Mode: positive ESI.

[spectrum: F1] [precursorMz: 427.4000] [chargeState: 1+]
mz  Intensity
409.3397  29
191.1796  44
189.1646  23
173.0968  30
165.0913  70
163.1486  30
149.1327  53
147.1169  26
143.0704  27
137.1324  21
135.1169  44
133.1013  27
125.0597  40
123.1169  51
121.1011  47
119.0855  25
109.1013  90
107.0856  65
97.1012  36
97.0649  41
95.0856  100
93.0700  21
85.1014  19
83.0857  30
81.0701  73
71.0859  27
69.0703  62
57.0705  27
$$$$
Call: Low-mass fragments fit 163.1486 C12H19+, 149.1327 C11H17+, 147.1169 C11H15+, 143.0704 C7H11O3+, 137.1324 C10H17+, 135.1169 C10H15+, 123.1169 C9H15+, 119.0855 C9H11+, 109.1013 C8H13+, 107.0856 C8H11+, 97.1012 C7H13+, 97.0649 C6H9O+, 95.0856 C7H11+, 93.0700 C7H9+, 85.1014 C6H13+, 83.0857 C6H11+, 81.0701 C6H9+, 71.0859 C5H11+, 69.0703 C5H9+, 57.0705 C4H9+. Candidate ion formulas, none certain: C24H51N4O2+, score 0.21. Observed at 5.9 min.

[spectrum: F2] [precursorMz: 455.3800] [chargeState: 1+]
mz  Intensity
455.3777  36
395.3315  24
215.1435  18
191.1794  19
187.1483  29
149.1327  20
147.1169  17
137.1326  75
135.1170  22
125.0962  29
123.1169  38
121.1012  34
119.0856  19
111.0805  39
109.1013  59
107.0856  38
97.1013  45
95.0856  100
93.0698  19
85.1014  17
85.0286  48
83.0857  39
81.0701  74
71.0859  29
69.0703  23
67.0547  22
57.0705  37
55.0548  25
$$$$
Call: Low-mass fragments fit 149.1327 C11H17+, 147.1169 C11H15+, 137.1326 C10H17+, 135.1170 C10H15+, 123.1169 C9H15+, 119.0856 C9H11+, 111.0805 C7H11O+, 109.1013 C8H13+, 107.0856 C8H11+, 97.1013 C7H13+, 95.0856 C7H11+, 93.0698 C7H9+, 85.1014 C6H13+, 85.0286 C4H5O2+, 83.0857 C6H11+, 81.0701 C6H9+, 71.0859 C5H11+, 69.0703 C5H9+, 67.0547 C5H7+, 57.0705 C4H9+, 55.0548 C4H7+. Observed at 5.8 min.

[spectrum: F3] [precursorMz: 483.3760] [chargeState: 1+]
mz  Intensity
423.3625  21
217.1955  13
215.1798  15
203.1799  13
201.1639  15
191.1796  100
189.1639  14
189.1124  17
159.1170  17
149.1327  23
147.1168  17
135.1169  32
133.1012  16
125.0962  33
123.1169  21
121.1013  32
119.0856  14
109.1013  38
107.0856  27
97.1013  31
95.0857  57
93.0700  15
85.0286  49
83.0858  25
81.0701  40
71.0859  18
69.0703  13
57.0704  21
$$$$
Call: Low-mass fragments fit 159.1170 C12H15+, 149.1327 C11H17+, 147.1168 C11H15+, 135.1169 C10H15+, 123.1169 C9H15+, 119.0856 C9H11+, 109.1013 C8H13+, 107.0856 C8H11+, 97.1013 C7H13+, 95.0857 C7H11+, 93.0700 C7H9+, 85.0286 C4H5O2+, 83.0858 C6H11+, 81.0701 C6H9+, 71.0859 C5H11+, 69.0703 C5H9+, 57.0704 C4H9+. Observed at 5.8 min.

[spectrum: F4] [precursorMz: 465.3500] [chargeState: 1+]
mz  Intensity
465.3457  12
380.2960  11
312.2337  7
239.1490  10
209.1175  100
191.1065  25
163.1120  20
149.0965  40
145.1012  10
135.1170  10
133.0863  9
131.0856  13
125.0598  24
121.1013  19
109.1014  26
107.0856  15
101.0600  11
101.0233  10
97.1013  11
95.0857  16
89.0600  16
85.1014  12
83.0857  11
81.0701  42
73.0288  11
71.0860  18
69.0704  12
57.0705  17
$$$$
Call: Low-mass fragments fit 163.1120 C11H15O+, 149.0965 C10H13O+, 145.1012 C11H13+, 135.1170 C10H15+, 131.0856 C10H11+, 125.0598 C7H9O2+, 109.1014 C8H13+, 107.0856 C8H11+, 101.0600 C5H9O2+, 101.0233 C4H5O3+, 97.1013 C7H13+, 95.0857 C7H11+, 89.0600 C4H9O2+, 85.1014 C6H13+, 83.0857 C6H11+, 81.0701 C6H9+, 73.0288 C3H5O2+, 71.0860 C5H11+, 69.0704 C5H9+, 57.0705 C4H9+. Commonly read as 89.0600 (polyethylene glycol unit), though other structures fit. Observed at 5.9 min.

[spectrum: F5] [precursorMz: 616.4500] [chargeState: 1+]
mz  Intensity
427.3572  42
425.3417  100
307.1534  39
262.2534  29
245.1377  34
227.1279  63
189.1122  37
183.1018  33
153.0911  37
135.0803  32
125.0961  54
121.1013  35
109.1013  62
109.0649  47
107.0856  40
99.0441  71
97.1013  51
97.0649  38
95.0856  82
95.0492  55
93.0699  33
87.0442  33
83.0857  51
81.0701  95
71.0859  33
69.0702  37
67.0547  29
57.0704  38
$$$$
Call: Low-mass fragments fit 109.1013 C8H13+, 109.0649 C7H9O+, 107.0856 C8H11+, 99.0441 C5H7O2+, 97.1013 C7H13+, 97.0649 C6H9O+, 95.0856 C7H11+, 95.0492 C6H7O+, 93.0699 C7H9+, 87.0442 C4H7O2+, 83.0857 C6H11+, 81.0701 C6H9+, 71.0859 C5H11+, 69.0702 C5H9+, 67.0547 C5H7+, 57.0704 C4H9+. Observed at 5.8 min.

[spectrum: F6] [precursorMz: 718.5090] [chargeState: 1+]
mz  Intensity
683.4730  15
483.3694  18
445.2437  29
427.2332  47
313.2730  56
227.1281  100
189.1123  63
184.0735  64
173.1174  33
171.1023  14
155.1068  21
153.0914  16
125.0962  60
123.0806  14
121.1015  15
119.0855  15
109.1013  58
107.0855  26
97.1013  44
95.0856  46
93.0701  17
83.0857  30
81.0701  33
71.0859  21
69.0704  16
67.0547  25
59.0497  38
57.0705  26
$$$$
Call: Losses from the precursor: H2O + NH3 to 683.4730. Low-mass fragments fit 173.1174 C9H17O3+, 171.1023 C9H15O3+, 155.1068 C9H15O2+, 119.0855 C9H11+, 109.1013 C8H13+, 107.0855 C8H11+, 97.1013 C7H13+, 95.0856 C7H11+, 93.0701 C7H9+, 83.0857 C6H11+, 81.0701 C6H9+, 71.0859 C5H11+, 69.0704 C5H9+, 67.0547 C5H7+, 59.0497 C3H7O+, 57.0705 C4H9+. Observed at 5.8 min.

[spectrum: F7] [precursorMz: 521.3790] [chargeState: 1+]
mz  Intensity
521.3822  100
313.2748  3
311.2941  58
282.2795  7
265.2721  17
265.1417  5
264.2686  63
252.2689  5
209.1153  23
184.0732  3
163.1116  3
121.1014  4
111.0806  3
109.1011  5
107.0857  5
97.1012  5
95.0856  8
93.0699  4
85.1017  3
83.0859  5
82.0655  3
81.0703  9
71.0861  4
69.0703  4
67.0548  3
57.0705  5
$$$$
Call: Composition C29H54NaO6+; not identified further. This ion alone may not settle the call. Observed at 6.0 min.
Annotated peaks: m/z 57.0705 C4H9+; m/z 67.0548 C5H7+; m/z 69.0703 C5H9+; m/z 71.0861 C5H11+; m/z 81.0703 C6H9+; m/z 83.0859 C6H11+; m/z 85.1017 C6H13+; m/z 93.0699 C7H9+; m/z 95.0856 C7H11+; m/z 97.1012 C7H13+; m/z 107.0857 C8H11+; m/z 109.1011 C8H13+; m/z 111.0806 C7H11O+; m/z 163.1116 C11H15O+; m/z 209.1153 C10H18NaO3+; m/z 265.1417 C13H22NaO4+; m/z 311.2941 C20H39O2+; m/z 313.2748 C19H37O3+; m/z 521.3822 precursor

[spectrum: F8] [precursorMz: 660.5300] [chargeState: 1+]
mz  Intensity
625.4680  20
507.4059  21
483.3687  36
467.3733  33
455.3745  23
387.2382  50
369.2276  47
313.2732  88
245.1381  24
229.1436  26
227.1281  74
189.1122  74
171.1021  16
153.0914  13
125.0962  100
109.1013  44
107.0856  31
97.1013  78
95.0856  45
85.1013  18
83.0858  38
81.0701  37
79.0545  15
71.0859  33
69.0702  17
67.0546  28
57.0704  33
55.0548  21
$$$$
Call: Low-mass fragments fit 171.1021 C9H15O3+, 109.1013 C8H13+, 107.0856 C8H11+, 97.1013 C7H13+, 95.0856 C7H11+, 85.1013 C6H13+, 83.0858 C6H11+, 81.0701 C6H9+, 79.0545 C6H7+, 71.0859 C5H11+, 69.0702 C5H9+, 67.0546 C5H7+, 57.0704 C4H9+, 55.0548 C4H7+. Candidate ion formulas, none certain: C39H70N3O5+, score 0.26. Observed at 5.9 min.

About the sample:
Species: Homo sapiens
Instrument: Q Exactive
Sample: extract: ethanol-water (9:1); clinical group: healthy; material: feces; method: C18 positive ESI, Q Exactive
Dataset: Amerindians UrbanizationGradient
